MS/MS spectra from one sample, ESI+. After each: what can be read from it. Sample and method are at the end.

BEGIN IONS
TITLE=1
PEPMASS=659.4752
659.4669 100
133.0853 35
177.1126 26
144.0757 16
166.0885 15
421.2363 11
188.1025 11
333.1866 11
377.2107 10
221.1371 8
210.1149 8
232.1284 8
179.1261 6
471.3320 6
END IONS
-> [M+Na]+ of C34H68O10; a weak lead is CCCCCCCCCCCCCCCCCC(=O)OCCOCCOCCOCCOCCOCCOCCOCCO or something close to it. A better scan would help confirm this. Estimated probability 0.60. It comes off at 10.8 min.
Structure candidates for C34H68O10 [M+Na]+, most likely first: 0.60 CCCCCCCCCCCCCCCCCC(=O)OCCOCCOCCOCCOCCOCCOCCOCCO | 0.40 other
Peaks: 179.1261 C8H19O4+ | 377.2107 C16H34NaO8+ | 421.2363 C18H38NaO9+ | 471.3320 C24H48NaO7+ | 659.4669 C34H68NaO10+ precursor

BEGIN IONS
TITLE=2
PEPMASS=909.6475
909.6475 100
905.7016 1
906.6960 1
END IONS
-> Ion formula probably C46H94NaO15+. This ion alone may not settle the call. It comes off at 11.2 min.

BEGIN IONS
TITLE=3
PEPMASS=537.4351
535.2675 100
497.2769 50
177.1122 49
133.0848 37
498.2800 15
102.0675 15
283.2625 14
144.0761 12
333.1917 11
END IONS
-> Ion formula probably C29H61O8+. A better scan would help confirm this. Some main peaks are unassigned, so the spectrum may be mixed. It comes off at 10.1 min.

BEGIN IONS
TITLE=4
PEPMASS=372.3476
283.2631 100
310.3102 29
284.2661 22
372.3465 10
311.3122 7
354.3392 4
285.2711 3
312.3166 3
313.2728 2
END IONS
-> Likely formula C22H45NO3 ([M+H]+, ion C22H46NO3+). Estimated probability 0.82. It comes off at 8.0 min.
Structure candidates for C22H46NO3 [M]+, most likely first: 0.11 2-hexadecanoyloxyethyl-(2-hydroxyethyl)-dimethylazanium, CCCCCCCCCCCCCCCC(=O)OCC[N+](C)(C)CCO | 0.89 other
Peaks: 283.2631 C18H35O2+ loss of C4H11NO | 310.3102 C20H40NO+ loss of C2H6O2 | 372.3465 C22H46NO3+ precursor

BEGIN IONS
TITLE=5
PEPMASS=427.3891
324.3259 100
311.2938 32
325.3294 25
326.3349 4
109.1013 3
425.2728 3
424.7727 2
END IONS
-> [M+H]+ of C25H50N2O3; a weak lead is carboxymethyl-dimethyl-[3-(octadecanoylamino)propyl]azanium, CCCCCCCCCCCCCCCCCC(=O)NCCC[N+](C)(C)CC(=O)[O-] or something close to it. Estimated probability 0.53. It comes off at 8.5 min.
Structure candidates for C25H50N2O3 [M+H]+, most likely first: 0.53 carboxymethyl-dimethyl-[3-(octadecanoylamino)propyl]azanium, CCCCCCCCCCCCCCCCCC(=O)NCCC[N+](C)(C)CC(=O)[O-] | 0.47 other
Peaks: 311.2938 C20H39O2+ | 324.3259 C21H42NO+

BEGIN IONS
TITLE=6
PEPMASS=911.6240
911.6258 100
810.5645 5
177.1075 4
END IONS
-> Likely formula C45H92O16 ([M+Na]+, ion C45H92NaO16+). This ion alone may not settle the call. Estimated probability 0.79. It comes off at 9.8 min.

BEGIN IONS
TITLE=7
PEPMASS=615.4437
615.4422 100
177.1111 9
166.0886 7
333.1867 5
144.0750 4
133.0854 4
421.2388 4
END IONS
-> [M+Na]+ of C32H64O9; a weak lead is CCCCCCCCCCCCCCCCCC(=O)OCCOCCOCCOCCOCCOCCOCCO or something close to it. Likely class: Fatty Acyls. This ion alone may not settle the call. Estimated probability 0.59. It comes off at 10.9 min.

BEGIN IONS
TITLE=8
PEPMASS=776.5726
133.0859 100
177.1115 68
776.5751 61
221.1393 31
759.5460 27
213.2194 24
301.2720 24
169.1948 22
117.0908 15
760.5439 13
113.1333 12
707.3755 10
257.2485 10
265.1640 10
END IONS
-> [M+NH4]+ of C38H78O14; a weak lead is CCCCCCCCCCCCOCCOCCOCCOCCOCCOCCOCCOCCOCCOCCOCCOCCOCCO or something close to it. Likely class: Organooxygen compounds. Estimated probability 0.51. It comes off at 8.5 min.
Structure candidates for C38H78O14 [M+NH4]+, most likely first: 0.37 CCCCCCCCCCCCOCCOCCOCCOCCOCCOCCOCCOCCOCCOCCOCCOCCOCCO | 0.63 other
Peaks: 113.1333 C8H17+ | 117.0908 C6H13O2+ | 169.1948 C12H25+ | 213.2194 C14H29O+ | 221.1393 C10H21O5+ | 257.2485 C16H33O2+ | 265.1640 C12H25O6+ | 301.2720 C18H37O3+ | 759.5460 C38H79O14+ loss of NH3 | 760.5439 C37H78NO14+ loss of CH4 | 776.5751 C38H82NO14+ precursor

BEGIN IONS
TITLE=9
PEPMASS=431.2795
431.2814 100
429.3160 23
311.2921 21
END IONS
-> The ion is C26H39O5+. A better scan would help confirm this. It comes off at 8.9 min.

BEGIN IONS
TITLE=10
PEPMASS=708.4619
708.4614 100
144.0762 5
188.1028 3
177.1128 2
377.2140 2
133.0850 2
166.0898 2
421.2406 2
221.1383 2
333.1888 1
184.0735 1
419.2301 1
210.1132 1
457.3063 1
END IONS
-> Candidate ion formulas, none certain: C39H67NO8P+ 0.12. It comes off at 10.8 min.

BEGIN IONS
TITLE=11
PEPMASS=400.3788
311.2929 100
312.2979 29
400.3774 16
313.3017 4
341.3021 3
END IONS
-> [M]+ of C24H50NO3; a weak lead is 2-hydroxyethyl-dimethyl-(2-octadecanoyloxyethyl)azanium, CCCCCCCCCCCCCCCCCC(=O)OCC[N+](C)(C)CCO or something close to it. Estimated probability 0.59. It comes off at 8.7 min.
Structure candidates for C24H50NO3 [M]+, most likely first: 0.59 2-hydroxyethyl-dimethyl-(2-octadecanoyloxyethyl)azanium, CCCCCCCCCCCCCCCCCC(=O)OCC[N+](C)(C)CCO | 0.41 other
Peaks: 311.2929 C20H39O2+ loss of C4H11NO | 400.3774 C24H50NO3+ precursor

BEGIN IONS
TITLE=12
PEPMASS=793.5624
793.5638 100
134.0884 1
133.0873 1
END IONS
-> Ion formula probably C40H82NaO13+. This ion alone may not settle the call. It comes off at 10.4 min.

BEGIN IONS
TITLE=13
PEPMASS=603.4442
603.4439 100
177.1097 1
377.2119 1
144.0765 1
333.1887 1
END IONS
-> Likely formula C31H64O9 ([M+Na]+, ion C31H64NaO9+). A better scan would help confirm this. Estimated probability 0.73. It comes off at 10.0 min.
Structure candidates for C31H64O9 [M+Na]+, most likely first: 0.20 CCCCCCCCCCCCCCCOCCOCCOCCOCCOCCOCCOCCOCCO | 0.12 CCCCCCCCCCCCCOCCOCCOCCOCCOCCOCCOCCOCCOCC | 0.03 CCCCCCCCCCCCOCC(C)OCC(C)OCC(C)OCCOCCOCCOCCOCCO | 0.65 other
Peaks: 377.2119 C16H34NaO8+ | 603.4439 C31H64NaO9+ precursor

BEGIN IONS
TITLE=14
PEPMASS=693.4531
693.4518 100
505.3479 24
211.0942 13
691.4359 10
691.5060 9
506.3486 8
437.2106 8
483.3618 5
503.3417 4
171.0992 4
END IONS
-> Ion formula probably C37H66NaO10+. It comes off at 11.0 min.
Peaks: 171.0992 C7H16NaO3+ | 437.2106 C21H34NaO8+ | 483.3618 C26H52NaO6+ | 693.4518 C37H66NaO10+ precursor

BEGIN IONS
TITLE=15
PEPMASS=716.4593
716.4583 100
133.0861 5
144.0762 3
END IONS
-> Ion formula probably C34H70NO12S+. Estimated probability 0.68. It comes off at 9.9 min.
Structure candidates for C34H66O12S [M+NH4]+, most likely first: 0.35 CCCCCCCCC=CCCCCCCCCOCCOCCOCCOCCOCCOCCOCCOC(=O)CS(=O)(=O)O | 0.65 other

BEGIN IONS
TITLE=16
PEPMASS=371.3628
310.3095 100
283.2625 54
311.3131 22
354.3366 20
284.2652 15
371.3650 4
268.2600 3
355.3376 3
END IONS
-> Likely formula C22H46N2O2 ([M+H]+, ion C22H47N2O2+). Estimated probability 0.98. It comes off at 8.0 min.
Structure candidates for C22H46N2O2 [M+H]+, most likely first: 0.30 N-[2-(2-hydroxyethylamino)ethyl]octadecanamide, CCCCCCCCCCCCCCCCCC(=O)NCCNCCO | 0.03 N-(2-aminoethyl)-N-(2-hydroxyethyl)octadecanamide, CCCCCCCCCCCCCCCCCC(=O)N(CCN)CCO | 0.67 other
Peaks: 283.2625 C18H35O2+ loss of C4H12N2 | 310.3095 C20H40NO+ loss of C2H7NO | 354.3366 C22H44NO2+ loss of NH3 | 371.3650 C22H47N2O2+ precursor

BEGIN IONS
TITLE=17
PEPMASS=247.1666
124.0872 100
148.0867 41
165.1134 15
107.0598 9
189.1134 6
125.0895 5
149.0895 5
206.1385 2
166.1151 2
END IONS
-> Ion formula probably C12H19N6+. Estimated probability 0.74. It comes off at 14.2 min.
Peaks: 107.0598 C6H7N2+ | 124.0872 C6H10N3+ | 148.0867 C8H10N3+ loss of C4H9N3 | 165.1134 C8H13N4+ loss of C4H6N2 | 189.1134 C10H13N4+ loss of C2H6N2

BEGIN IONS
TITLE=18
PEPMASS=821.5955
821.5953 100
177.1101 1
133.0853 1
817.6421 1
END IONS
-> Ion formula probably C42H86NaO13+. A better scan would help confirm this. Estimated probability 0.71. It comes off at 11.2 min.
Structure candidates for C42H86O13 [M+Na]+, most likely first: 0.28 CCCCCCCCCCCCCCCCCCOCCOCCOCCOCCOCCOCCOCCOCCOCCOCCOCCOCCO | 0.07 CCCCCCCCCCCCOCC(C)OCC(C)OCC(C)OCC(C)OCC(C)OCC(C)OCCOCCOCCOCCOCCOCCO | 0.65 other

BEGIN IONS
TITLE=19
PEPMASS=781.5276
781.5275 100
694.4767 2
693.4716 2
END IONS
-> Ion formula probably C38H78NaO14+. This ion alone may not settle the call. It comes off at 8.6 min.

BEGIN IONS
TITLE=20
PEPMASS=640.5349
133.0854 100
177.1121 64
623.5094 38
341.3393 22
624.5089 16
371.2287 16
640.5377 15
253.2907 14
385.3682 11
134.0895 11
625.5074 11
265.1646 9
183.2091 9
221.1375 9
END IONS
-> [M+NH4]+ of C34H70O9; a weak lead is CCCCCCCCCCCCCCCCCCOCCOCCOCCOCCOCCOCCOCCOCCO or something close to it. Estimated probability 0.52. It comes off at 11.4 min.
Structure candidates for C34H70O9 [M+NH4]+, most likely first: 0.52 CCCCCCCCCCCCCCCCCCOCCOCCOCCOCCOCCOCCOCCOCCO | 0.48 other
Peaks: 183.2091 C13H27+ | 253.2907 C18H37+ | 265.1646 C12H25O6+ | 341.3393 C22H45O2+ | 371.2287 C16H35O9+ | 623.5094 C34H71O9+ loss of NH3 | 624.5089 C33H70NO9+ loss of CH4 | 640.5377 C34H74NO9+ precursor

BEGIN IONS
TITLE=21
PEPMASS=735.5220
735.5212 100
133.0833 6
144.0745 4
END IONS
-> The ion is C37H76NaO12+. This ion alone may not settle the call. It comes off at 9.9 min.

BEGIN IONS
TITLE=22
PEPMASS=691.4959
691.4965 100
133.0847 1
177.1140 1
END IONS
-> Likely formula C35H72O11 ([M+Na]+, ion C35H72NaO11+). This ion alone may not settle the call. Estimated probability 0.77. It comes off at 10.0 min.

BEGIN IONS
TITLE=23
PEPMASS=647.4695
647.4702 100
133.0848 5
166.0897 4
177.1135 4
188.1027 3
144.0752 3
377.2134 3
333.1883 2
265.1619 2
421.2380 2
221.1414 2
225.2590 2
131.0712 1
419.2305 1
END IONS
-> Likely formula C33H68O10 ([M+Na]+, ion C33H68NaO10+). Estimated probability 0.75. It comes off at 10.0 min.
Structure candidates for C33H68O10 [M+Na]+, most likely first: 0.39 CCCCCCCCCCCCCCCOCCOCCOCCOCCOCCOCCOCCOCCOCCO | 0.12 CCCCCCCCCCCCCOCCOCCOCCOCCOCCOCCOCCOCCOCCOCC | 0.05 CCCCCCCCCCCCOCC(C)OCC(C)OCC(C)OCCOCCOCCOCCOCCOCCO | 0.44 other
Peaks: 131.0712 C6H11O3+ | 225.2590 C16H33+ | 265.1619 C12H25O6+ | 377.2134 C16H34NaO8+ | 421.2380 C18H38NaO9+ | 647.4702 C33H68NaO10+ precursor

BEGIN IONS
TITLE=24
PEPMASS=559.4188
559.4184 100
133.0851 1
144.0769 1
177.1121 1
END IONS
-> Ion formula probably C29H60NaO8+. This ion alone may not settle the call. Estimated probability 0.73. It comes off at 10.1 min.

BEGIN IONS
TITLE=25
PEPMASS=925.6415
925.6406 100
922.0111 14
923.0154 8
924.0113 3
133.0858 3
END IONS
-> Ion formula probably C46H94NaO16+. This ion alone may not settle the call. It comes off at 10.2 min.

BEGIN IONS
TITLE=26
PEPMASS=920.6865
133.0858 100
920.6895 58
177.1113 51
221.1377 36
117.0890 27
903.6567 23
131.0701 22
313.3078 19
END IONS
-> Likely formula C46H94O16 ([M+NH4]+, ion C46H98NO16+). Estimated probability 0.79. It comes off at 10.3 min.
Structure candidates for C46H94O16 [M+NH4]+, most likely first: 0.45 CCCCCCCCCCCCCCCCOCCOCCOCCOCCOCCOCCOCCOCCOCCOCCOCCOCCOCCOCCOCCO | 0.55 other
Peaks: 131.0701 C6H11O3+ | 221.1377 C10H21O5+ | 313.3078 C20H41O2+ | 903.6567 C46H95O16+ loss of NH3 | 920.6895 C46H98NO16+ precursor

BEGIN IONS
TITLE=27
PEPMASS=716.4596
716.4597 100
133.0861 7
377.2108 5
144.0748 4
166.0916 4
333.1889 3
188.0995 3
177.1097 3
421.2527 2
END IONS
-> Ion formula probably C34H70NO12S+. A better scan would help confirm this. Estimated probability 0.79. It comes off at 9.9 min.

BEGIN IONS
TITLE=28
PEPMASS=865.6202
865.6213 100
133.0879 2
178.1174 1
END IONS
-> Ion formula probably C44H90NaO14+. This ion alone may not settle the call. It comes off at 11.2 min.

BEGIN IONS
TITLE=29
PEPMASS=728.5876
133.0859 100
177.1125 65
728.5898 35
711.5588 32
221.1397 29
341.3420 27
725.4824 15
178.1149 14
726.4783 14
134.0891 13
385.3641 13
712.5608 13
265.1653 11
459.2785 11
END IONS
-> [M+NH4]+ of C38H78O11; a weak lead is CCCCCCCCCCCCCCCCCCOCCOCCOCCOCCOCCOCCOCCOCCOCCOCCO or something close to it. Likely class: Organooxygen compounds. Estimated probability 0.52. It comes off at 11.3 min.
Structure candidates for C38H78O11 [M+NH4]+, most likely first: 0.38 CCCCCCCCCCCCCCCCCCOCCOCCOCCOCCOCCOCCOCCOCCOCCOCCO | 0.62 other
Peaks: 265.1653 C12H25O6+ | 341.3420 C22H45O2+ | 385.3641 C24H49O3+ | 459.2785 C20H43O11+ | 711.5588 C38H79O11+ loss of NH3 | 728.5898 C38H82NO11+ precursor

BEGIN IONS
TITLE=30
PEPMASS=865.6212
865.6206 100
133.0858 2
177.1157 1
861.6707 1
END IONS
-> Ion formula probably C44H90NaO14+. This ion alone may not settle the call. It comes off at 11.2 min.

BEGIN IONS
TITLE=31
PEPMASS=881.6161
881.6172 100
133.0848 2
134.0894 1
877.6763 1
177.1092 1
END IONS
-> The ion is C44H90NaO15+. This ion alone may not settle the call. It comes off at 10.3 min.

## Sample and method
Study organism: Homo sapiens
Mass spectrometer: maXis
This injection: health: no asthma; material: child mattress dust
Title: Mattress Dust
Tags: asthma
